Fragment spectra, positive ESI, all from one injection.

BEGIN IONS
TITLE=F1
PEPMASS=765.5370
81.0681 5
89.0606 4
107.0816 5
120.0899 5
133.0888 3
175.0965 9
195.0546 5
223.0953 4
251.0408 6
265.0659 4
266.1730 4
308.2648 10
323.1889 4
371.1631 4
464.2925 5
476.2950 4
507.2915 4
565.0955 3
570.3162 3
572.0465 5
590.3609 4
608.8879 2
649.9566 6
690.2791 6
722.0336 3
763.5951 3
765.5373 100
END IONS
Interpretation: Tentative composition C38H78NaO13+. Another ion of the same compound would help confirm this. Eluted at 6.4 min.

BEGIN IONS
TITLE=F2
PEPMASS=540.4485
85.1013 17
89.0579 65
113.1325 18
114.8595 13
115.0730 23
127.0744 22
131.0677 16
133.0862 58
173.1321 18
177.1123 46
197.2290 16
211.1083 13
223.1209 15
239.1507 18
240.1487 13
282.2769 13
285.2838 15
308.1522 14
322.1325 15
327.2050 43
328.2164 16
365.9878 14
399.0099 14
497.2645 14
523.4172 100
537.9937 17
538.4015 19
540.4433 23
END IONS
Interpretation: Tentative composition C28H62NO8+. Much of the strong signal is not assigned to this ion. Eluted at 6.5 min.

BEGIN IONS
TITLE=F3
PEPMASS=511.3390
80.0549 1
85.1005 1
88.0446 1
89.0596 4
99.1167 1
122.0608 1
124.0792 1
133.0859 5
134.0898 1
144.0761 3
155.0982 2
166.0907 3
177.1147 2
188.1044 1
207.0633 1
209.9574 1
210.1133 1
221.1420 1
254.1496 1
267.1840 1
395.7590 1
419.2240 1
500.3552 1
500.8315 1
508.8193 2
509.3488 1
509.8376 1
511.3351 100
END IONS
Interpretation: By mass alone: 144.0761 C5H10N3O2+, 122.0608 C7H8NO+, 99.1167 C7H15+, 89.0596 C4H9O2+, 85.1005 C6H13+. Commonly read as 89.0596 (polyethylene glycol unit), though other structures fit. No formula scored well. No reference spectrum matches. Eluted at 6.6 min.

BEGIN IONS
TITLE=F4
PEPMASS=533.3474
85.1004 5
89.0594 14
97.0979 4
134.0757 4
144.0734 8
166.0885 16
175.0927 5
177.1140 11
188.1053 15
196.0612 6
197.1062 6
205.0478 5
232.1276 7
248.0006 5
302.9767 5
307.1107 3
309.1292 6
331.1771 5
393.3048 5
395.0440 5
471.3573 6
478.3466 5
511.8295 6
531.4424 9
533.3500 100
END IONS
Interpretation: By mass alone: 89.0594 C4H9O2+, 85.1004 C6H13+. Commonly read as 89.0594 (polyethylene glycol unit), though other structures fit. No formula scored well. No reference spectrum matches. Eluted at 6.6 min.

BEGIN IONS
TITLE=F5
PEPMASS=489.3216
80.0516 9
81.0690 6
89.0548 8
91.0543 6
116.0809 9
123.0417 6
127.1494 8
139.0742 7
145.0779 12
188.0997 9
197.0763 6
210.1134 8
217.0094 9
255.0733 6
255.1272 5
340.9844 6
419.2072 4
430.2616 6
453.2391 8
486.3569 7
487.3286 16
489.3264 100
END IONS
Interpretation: By mass alone: 116.0809 C4H10N3O+, 91.0543 C7H7+. Commonly read as 91.0543 (benzyl or tropylium), though other structures fit. No formula scored well. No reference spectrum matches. Eluted at 6.7 min.

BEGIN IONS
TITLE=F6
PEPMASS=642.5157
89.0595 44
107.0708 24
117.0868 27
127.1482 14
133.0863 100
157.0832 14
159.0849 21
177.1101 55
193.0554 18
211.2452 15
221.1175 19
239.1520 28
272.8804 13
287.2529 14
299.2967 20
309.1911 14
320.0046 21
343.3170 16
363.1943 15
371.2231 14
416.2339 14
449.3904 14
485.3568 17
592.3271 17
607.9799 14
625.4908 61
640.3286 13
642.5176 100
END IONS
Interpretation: Composition C33H72NO10+; not identified further. Eluted at 6.8 min.

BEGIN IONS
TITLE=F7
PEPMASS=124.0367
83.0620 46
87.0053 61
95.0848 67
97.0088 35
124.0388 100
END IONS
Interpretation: Tentative composition C4H7NNaO2+. A better scan would help confirm this. Eluted at 7.1 min.

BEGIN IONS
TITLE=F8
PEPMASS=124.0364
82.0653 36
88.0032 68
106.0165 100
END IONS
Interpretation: Tentative composition C4H7NNaO2+. A better scan would help confirm this. Eluted at 7.2 min.

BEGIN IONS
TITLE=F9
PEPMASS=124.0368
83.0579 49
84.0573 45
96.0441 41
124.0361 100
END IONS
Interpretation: Tentative composition C4H7NNaO2+. A better scan would help confirm this. Eluted at 7.2 min.

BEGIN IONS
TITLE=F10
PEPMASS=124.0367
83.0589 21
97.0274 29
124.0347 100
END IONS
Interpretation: Tentative composition C4H7NNaO2+. A better scan would help confirm this. Eluted at 7.3 min.

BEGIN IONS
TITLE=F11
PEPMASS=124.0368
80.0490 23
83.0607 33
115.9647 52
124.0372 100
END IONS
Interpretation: Tentative composition C4H7NNaO2+. A better scan would help confirm this. Eluted at 7.3 min.

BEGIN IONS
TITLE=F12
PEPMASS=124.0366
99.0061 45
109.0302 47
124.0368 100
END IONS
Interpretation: Tentative composition C4H7NNaO2+. A better scan would help confirm this. Eluted at 7.3 min.

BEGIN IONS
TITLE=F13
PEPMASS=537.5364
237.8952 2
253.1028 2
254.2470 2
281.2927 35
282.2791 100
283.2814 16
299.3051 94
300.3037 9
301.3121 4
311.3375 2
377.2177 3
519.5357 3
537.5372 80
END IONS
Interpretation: Tentatively N-[2-(hexadecanoylamino)ethyl]hexadecanamide, CCCCCCCCCCCCCCCC(=O)NCCNC(=O)CCCCCCCCCCCCCCC or a related isomer (C34H68N2O2, [M+H]+). Likely class: Fatty Acyls. Estimated probability 0.66. Eluted at 7.5 min.
Structure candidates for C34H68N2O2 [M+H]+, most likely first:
- N-[2-(hexadecanoylamino)ethyl]hexadecanamide, CCCCCCCCCCCCCCCC(=O)NCCNC(=O)CCCCCCCCCCCCCCC 66%
- none of these 34%
Fragment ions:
- 537.5372 C34H69N2O2+ (precursor)
- 299.3051 C18H39N2O+
- 282.2791 C18H36NO+

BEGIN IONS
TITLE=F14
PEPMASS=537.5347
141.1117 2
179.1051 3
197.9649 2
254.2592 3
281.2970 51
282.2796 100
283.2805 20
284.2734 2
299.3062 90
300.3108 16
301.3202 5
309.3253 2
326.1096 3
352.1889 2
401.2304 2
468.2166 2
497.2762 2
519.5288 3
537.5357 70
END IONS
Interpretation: Tentatively N-[2-(hexadecanoylamino)ethyl]hexadecanamide, CCCCCCCCCCCCCCCC(=O)NCCNC(=O)CCCCCCCCCCCCCCC or a related isomer (C34H68N2O2, [M+H]+). Likely class: Fatty Acyls. Estimated probability 0.65. Eluted at 7.5 min.
Structure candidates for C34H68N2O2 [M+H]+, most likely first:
- N-[2-(hexadecanoylamino)ethyl]hexadecanamide, CCCCCCCCCCCCCCCC(=O)NCCNC(=O)CCCCCCCCCCCCCCC 65%
- none of these 35%
Fragment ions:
- 537.5357 C34H69N2O2+ (precursor)
- 301.3202 C18H41N2O+
- 299.3062 C18H39N2O+
- 282.2796 C18H36NO+
- 281.2970 C18H37N2+

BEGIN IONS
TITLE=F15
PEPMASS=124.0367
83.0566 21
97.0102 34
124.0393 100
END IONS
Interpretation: Tentative composition C4H7NNaO2+. A better scan would help confirm this. Eluted at 7.6 min.

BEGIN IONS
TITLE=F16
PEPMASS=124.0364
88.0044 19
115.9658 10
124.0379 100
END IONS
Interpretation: Tentative composition C4H7NNaO2+. A better scan would help confirm this. Eluted at 7.6 min.

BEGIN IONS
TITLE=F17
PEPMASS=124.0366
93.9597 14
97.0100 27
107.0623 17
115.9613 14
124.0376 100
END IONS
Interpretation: Tentative composition C4H7NNaO2+. A better scan would help confirm this. Eluted at 7.6 min.

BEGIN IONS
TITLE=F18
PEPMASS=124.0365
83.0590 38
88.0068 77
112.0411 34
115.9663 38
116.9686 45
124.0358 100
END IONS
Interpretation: Tentative composition C4H7NNaO2+. A better scan would help confirm this. Eluted at 7.6 min.

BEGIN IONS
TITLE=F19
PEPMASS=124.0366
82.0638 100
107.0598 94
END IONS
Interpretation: Tentative composition C4H7NNaO2+. A better scan would help confirm this. Eluted at 7.6 min.
